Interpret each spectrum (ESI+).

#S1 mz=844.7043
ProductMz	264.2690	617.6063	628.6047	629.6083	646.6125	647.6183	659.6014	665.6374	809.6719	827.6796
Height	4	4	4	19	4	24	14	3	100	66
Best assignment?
Tentatively the lipid HexCer 42:2;O3 (C48H91NO9, [M+NH4]+). What was isolated is the M+1 isotope of that ion. Retention 7.8 min.

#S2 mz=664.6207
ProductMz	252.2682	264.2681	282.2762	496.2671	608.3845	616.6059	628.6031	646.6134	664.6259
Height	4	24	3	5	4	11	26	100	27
annotation	C17H34N+	C18H34N+	-	-	-	-	C42H78NO2+ loss of 2 H2O	C42H80NO3+ loss of H2O	C42H82NO4+ (precursor)
Which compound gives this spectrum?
Tentatively the lipid Cer 42:2;O3 (C42H81NO4, [M+H]+). Retention 7.8 min.

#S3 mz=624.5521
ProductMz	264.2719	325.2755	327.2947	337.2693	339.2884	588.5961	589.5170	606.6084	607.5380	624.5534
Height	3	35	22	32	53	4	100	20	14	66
annotation	-	C23H35N+•	-	-	C21H39O3+	-	C38H69O4+ loss of H2O + NH3	-	-	C38H74NO5+ (precursor)
Identity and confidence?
Ion formula probably C38H74NO5+. This scan alone may not settle the call. Retention 7.8 min.

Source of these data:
Organism or sample type: Mus musculus
Treatment: high-fat diet
Strain: C57BL/6
Material: sciatic nerve
Time: 24 weeks of age
Title: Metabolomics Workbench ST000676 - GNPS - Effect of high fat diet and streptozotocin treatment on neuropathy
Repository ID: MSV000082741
